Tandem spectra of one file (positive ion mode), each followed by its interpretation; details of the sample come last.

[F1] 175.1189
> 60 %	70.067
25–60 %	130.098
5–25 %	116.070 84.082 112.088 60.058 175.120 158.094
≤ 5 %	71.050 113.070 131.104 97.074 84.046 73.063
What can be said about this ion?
Best ion formula, uncertain: C6H15N4O2+. This spectrum alone may not be enough to confirm it. Observed at 0.2 min.

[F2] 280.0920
> 60 %	221.018 [C5H11NaO6P+ from *CCOP(=O)([O-])OCC(O)CO]
25–60 %	150.077
5–25 %	104.107 [C5H14NO+ choline] 152.056 130.086 [C6H12NO2+] 130.050 [C5H8NO3+] 110.071 86.097 [C5H12N+] 102.056 84.047 147.115 84.081 [C5H10N+] 132.078 175.118 148.063 222.021 133.062 168.066 [C8H10NO3+] 105.113 136.075 [C8H10NO+] 148.004 162.111 216.118 136.048 116.074
≤ 5 %	198.112 280.089 [precursor] 204.017 70.067 227.107
What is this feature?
[M+Na]+ of C8H20NO6P, probably Glycero-3-phosphocholine, C[N+](C)(C)CCOP(=O)([O-])OCC(O)CO. Class: Glycerophospholipids. Confidence 0.84. Observed at 0.2 min.
Chance of each structure for C8H20NO6P [M+Na]+: Glycero-3-phosphocholine, C[N+](C)(C)CCOP(=O)([O-])OCC(O)CO: 0.84 | beta-glycerylphosphocholine, C[N+](C)(C)CCOP(=O)([O-])OC(CO)CO: 0.05 | other: 0.11

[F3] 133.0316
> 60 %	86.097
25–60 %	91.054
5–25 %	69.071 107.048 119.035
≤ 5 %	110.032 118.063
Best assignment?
No confident formula. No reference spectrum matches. Observed at 0.3 min.

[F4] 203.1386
> 60 %	86.097 [C5H12N+] 120.081
5–25 %	70.066 [C4H8N+] 84.083 103.054 [C8H7+] 175.117 130.085 116.069 141.101 158.093 110.071 110.027
What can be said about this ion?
Ion C9H19N2O3+, likely [M+H]+ of C9H18N2O3; structure open. Class: Carboxylic acids and derivatives. Confidence 0.84. Observed at 0.4 min.

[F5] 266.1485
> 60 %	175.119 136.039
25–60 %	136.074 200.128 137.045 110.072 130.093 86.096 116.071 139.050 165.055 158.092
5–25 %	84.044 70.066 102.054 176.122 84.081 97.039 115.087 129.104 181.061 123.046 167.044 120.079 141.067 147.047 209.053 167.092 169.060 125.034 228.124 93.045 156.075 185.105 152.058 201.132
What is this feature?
Small ions: 169.060 C7H9N2O3+, 158.092 C6H12N3O2+, 139.050 C6H7N2O2+, 125.034 C5H5N2O2+, 116.071 C5H10NO2+, 115.087 C5H11N2O+, 102.054 C4H8NO2+, 93.045 C5H5N2+, 86.096 C5H12N+, 84.081 C5H10N+, 84.044 C4H6NO+. No confident formula. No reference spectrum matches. Observed at 0.4 min.

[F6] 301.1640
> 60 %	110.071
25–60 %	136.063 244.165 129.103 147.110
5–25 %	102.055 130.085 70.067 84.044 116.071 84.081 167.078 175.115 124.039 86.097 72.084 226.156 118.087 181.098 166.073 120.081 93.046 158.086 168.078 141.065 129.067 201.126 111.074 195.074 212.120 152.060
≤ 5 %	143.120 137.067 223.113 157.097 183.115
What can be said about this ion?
Small ions: 116.071 C5H10NO2+, 110.071 C5H8N3+, 102.055 C4H8NO2+, 84.081 C5H10N+, 84.044 C4H6NO+. No confident formula. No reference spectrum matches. Observed at 0.4 min.

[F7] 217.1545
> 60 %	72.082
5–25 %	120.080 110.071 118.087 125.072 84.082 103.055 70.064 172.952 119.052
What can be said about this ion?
Ion formula C10H21N2O3+; adduct and structure open. This scan alone may not settle the call. Much of the strong signal is not assigned to this ion. Observed at 0.4 min.

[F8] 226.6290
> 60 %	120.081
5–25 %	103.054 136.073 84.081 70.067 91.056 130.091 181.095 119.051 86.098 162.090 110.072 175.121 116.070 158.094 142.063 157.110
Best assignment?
No confident formula. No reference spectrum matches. Observed at 0.5 min.

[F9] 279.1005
> 60 %	133.032 [C5H9O2S+ from *C(CCSC)C(=O)O] 84.045 [C4H6NO+]
25–60 %	104.053 [C4H10NS+] 120.081 150.059 [C5H12NO2S+ from *NC(CCSC)C(=O)O] 168.066 [C8H10NO3+]
5–25 %	102.055 [C4H8NO2+ from *CCC(N)C(=O)O] 130.050 [C5H8NO3+ from *C(=O)CCC(N)C(=O)O] 216.069 [C9H14NO3S+ (loss of CH5NO2)] 122.059 [C7H8NO+] 129.102 131.018 110.069 130.085 134.034 262.075 [C10H16NO5S+ (loss of NH3)] 170.062 87.027 [C4H7S+] 103.055 [C8H7+] 61.013 84.080 [C5H10N+]
≤ 5 %	135.026 [C8H7S+] 167.080 85.046 85.030 147.115 86.097 [C5H12N+] 185.092 [C8H13N2O3+ (loss of C2H6O2S)] 140.034 151.061 91.055 121.084 137.045 70.066 155.081 197.131
Which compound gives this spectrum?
[M+H]+ of C10H18N2O5S, probably gamma-Glutamylmethionine, CSCCC(NC(=O)CCC(N)C(=O)O)C(=O)O. Confidence 0.78. Observed at 0.5 min.
Chance of each structure for C10H18N2O5S [M+H]+: gamma-Glutamylmethionine, CSCCC(NC(=O)CCC(N)C(=O)O)C(=O)O: 0.78 | other: 0.22

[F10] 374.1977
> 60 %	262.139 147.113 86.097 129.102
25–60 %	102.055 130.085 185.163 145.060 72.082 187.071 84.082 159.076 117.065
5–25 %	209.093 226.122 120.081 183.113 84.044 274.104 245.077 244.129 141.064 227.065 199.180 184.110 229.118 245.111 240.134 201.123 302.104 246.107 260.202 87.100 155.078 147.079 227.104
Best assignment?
Small ions: 159.076 C6H11N2O3+, 147.113 C6H15N2O2+, 102.055 C4H8NO2+, 86.097 C5H12N+, 84.082 C5H10N+. No confident formula. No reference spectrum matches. Observed at 0.5 min.

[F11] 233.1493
> 60 %	86.096 [C5H12N+] 74.061 [C3H8NO+]
25–60 %	132.101 [C6H14NO2+] 159.092 84.083
5–25 %	132.084 130.064 130.088 84.044 [C4H6NO+] 142.123 [C8H16NO+ (loss of C2H5NO3)] 187.143 110.074 147.114 [C6H15N2O2+ (loss of C4H6O2)] 120.081 142.064 129.101 158.084 170.059 87.102 169.134 [C9H17N2O+ (loss of CH2O2 + H2O)] 113.070 [C5H9N2O+] 101.072 [C4H9N2O+] 141.097 176.085 143.123
What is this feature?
Ion C10H21N2O4+, likely [M+H]+ of C10H20N2O4; structure open. This scan alone may not settle the call. Confidence 0.93. Observed at 0.6 min.
Chance of each structure for C10H20N2O4 [M+H]+: Thr-Ile, CCC(C)C(NC(=O)C(N)C(C)O)C(=O)O: 0.17 | Threonylleucine, CC(C)CC(NC(=O)C(N)C(C)O)C(=O)O: 0.05 | other: 0.78

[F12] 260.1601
> 60 %	84.045 [C4H6NO+] 86.097 [C5H12N+]
25–60 %	132.102 [C6H14NO2+] 242.150 [C11H20N3O3+ (loss of H2O)]
5–25 %	83.061 [C4H7N2+] 197.127 102.055 [C4H8NO2+] 129.065 [C5H9N2O2+] 120.079 110.071 [C5H8N3+] 159.093 196.142 141.067 [C6H9N2O2+] 170.060 85.048 101.071 [C4H9N2O+] 130.066 130.087 [C6H12NO2+] 175.117 84.081 [C5H10N+] 152.105 158.094
≤ 5 %	243.134 [C11H19N2O4+ (loss of NH3)] 170.117 147.113 198.113 169.133 133.101 113.070 103.052 130.047 136.081
What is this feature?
Tentatively Gln-Leu, CC(C)CC(NC(=O)C(N)CCC(N)=O)C(=O)O or a related isomer (C11H21N3O4, [M+H]+). Confidence 0.54. Observed at 0.6 min.
Chance of each structure for C11H21N3O4 [M+H]+: Gln-Leu, CC(C)CC(NC(=O)C(N)CCC(N)=O)C(=O)O: 0.54 | Gln-Ile, CCC(C)C(NC(=O)C(N)CCC(N)=O)C(=O)O: 0.05 | other: 0.41

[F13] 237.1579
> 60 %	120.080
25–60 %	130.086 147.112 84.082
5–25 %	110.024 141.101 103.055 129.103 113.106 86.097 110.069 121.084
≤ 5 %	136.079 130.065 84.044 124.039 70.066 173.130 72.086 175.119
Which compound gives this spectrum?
Small ions: 147.112 C6H15N2O2+, 130.086 C6H12NO2+, 110.024 C5H4NO2+, 86.097 C5H12N+. No confident formula. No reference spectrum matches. Observed at 0.6 min.

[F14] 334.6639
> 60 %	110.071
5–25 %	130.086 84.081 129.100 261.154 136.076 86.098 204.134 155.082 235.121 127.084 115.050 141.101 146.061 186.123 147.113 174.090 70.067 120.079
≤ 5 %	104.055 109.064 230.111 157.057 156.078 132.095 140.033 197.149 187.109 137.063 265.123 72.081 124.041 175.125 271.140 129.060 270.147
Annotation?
Small ions: 115.050 C4H7N2O2+, 110.071 C5H8N3+, 84.081 C5H10N+. No confident formula. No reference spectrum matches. Observed at 0.6 min.

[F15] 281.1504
> 60 %	136.076 [C8H10NO+]
5–25 %	119.051 91.054 [C7H7+] 110.072 86.098 165.053 137.079 129.103 72.082 [C4H10N+] 147.045 [C9H7O2+] 84.079 130.089 123.046 182.080
≤ 5 %	157.098 [C7H13N2O2+] 173.127 147.110 84.044 262.138 279.105 120.078 166.067 118.060
What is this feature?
Ion C14H21N2O4+, likely [M+H]+ of C14H20N2O4; structure open. This scan alone may not settle the call. Confidence 0.91. Observed at 0.7 min.
Chance of each structure for C14H20N2O4 [M+H]+: Val-Tyr, CC(C)C(N)C(=O)NC(Cc1ccc(O)cc1)C(=O)O: 0.30 | CCCC(N)C(=O)NC(Cc1ccc(O)cc1)C(=O)O: 0.04 | other: 0.66

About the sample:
Sample origin: Mus musculus
Acquired on: impact
Method: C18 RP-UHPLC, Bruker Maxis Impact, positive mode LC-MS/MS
